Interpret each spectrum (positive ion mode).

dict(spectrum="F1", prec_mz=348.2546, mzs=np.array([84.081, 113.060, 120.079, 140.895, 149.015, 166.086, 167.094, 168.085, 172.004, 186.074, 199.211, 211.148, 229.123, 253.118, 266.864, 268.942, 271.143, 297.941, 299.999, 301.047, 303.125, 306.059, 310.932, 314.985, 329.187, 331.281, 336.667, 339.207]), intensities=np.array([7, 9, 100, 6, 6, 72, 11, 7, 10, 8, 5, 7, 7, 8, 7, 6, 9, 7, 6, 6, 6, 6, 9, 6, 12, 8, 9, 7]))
Ion formula C21H34NO3+; adduct and structure open. This scan alone may not settle the call. tR 5.2 min.

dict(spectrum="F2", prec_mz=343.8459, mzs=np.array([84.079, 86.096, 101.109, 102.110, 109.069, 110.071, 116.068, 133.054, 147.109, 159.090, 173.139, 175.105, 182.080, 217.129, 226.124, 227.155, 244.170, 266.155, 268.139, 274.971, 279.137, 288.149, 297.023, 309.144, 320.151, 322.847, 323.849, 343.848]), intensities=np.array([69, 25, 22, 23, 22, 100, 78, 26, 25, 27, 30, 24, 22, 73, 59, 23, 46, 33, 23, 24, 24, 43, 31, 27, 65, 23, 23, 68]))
By mass alone: 110.071 C5H8N3+, 86.096 C5H12N+. Possible markers: 110.071 (histidine immonium), 86.096 (leucine or isoleucine immonium). No formula scored well. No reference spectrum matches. tR 6.5 min.

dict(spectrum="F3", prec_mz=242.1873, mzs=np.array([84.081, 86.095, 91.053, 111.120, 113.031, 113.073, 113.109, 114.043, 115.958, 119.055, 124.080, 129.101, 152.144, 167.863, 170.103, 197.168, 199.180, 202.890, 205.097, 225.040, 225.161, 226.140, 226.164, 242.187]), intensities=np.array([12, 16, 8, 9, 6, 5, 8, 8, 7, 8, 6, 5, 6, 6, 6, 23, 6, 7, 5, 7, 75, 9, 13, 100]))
Losses from the precursor: NH3 to 225.161. By mass alone: 84.081 C5H10N+. Possible markers: 84.081 (lysine or pipecolate immonium). No formula scored well. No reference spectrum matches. tR 7.3 min.

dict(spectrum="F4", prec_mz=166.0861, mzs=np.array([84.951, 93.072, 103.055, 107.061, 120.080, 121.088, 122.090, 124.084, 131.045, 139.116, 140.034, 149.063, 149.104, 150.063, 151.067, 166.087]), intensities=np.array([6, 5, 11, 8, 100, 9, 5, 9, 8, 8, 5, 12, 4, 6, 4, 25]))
Likely Phenylalanine, NC(Cc1ccccc1)C(=O)O (C9H11NO2, [M+H]+). Class: Carboxylic acids and derivatives. This scan alone may not settle the call. tR 7.3 min.
Peak formulas, by exact mass: 120.080 = C8H10N+ phenylalanine immonium | 166.087 = precursor
Structure candidates for C9H11NO2 [M+H]+, most likely first: Phenylalanine, NC(Cc1ccccc1)C(=O)O: 0.82 | something else: 0.18

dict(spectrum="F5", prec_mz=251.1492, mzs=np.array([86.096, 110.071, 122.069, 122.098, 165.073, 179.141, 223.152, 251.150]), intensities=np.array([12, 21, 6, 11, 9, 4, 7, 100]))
By mass alone: 110.071 C5H8N3+, 86.096 C5H12N+. Possible markers: 110.071 (histidine immonium), 86.096 (leucine or isoleucine immonium). No formula scored well. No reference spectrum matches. tR 7.5 min.

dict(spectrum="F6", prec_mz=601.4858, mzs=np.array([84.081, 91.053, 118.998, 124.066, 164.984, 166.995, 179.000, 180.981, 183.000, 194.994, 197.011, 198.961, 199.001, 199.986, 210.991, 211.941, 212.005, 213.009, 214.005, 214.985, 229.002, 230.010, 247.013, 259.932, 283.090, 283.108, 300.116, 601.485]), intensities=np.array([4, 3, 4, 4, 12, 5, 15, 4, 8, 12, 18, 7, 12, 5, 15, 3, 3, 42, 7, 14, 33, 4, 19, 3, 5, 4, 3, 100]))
By mass alone: 91.053 C7H7+. No formula scored well. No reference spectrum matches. tR 8.3 min.

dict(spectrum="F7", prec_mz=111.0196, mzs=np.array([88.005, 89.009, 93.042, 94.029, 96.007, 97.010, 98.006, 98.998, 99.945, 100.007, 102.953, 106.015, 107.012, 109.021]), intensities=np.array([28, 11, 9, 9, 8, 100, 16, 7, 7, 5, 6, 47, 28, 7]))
By mass alone: 96.007 C4H2NO2+. No formula scored well. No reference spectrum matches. tR 8.8 min.

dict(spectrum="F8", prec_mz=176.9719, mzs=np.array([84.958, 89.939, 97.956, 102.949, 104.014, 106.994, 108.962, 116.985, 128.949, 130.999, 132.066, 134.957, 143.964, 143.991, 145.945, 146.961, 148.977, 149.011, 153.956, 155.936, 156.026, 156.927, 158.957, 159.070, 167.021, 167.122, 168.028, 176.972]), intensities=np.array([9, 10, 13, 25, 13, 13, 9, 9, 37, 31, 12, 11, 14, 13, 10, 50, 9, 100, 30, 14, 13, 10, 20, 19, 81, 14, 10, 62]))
Reads as inorganic or metal-containing ion. tR 10.3 min.

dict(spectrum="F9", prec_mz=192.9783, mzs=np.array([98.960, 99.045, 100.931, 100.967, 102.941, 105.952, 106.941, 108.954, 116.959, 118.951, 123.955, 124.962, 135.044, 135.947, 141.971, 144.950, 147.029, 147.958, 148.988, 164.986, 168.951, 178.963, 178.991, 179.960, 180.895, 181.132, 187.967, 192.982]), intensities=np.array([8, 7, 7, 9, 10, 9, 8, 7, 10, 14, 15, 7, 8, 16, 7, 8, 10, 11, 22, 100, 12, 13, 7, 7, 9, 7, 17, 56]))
Reads as inorganic or metal-containing ion. tR 10.3 min.

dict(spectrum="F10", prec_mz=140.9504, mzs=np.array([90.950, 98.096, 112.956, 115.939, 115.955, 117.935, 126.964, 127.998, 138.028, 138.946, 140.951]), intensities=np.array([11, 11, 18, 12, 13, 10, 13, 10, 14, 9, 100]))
Reads as inorganic or metal-containing ion. tR 12.4 min.

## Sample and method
Organism listed for the study: Escherichia coli
Instrument: maXis 4G
Study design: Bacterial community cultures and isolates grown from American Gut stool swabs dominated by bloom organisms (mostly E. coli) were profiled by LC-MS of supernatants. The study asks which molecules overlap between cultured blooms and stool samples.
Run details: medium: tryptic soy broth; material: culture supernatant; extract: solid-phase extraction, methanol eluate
Title: AMG Bloom Attack
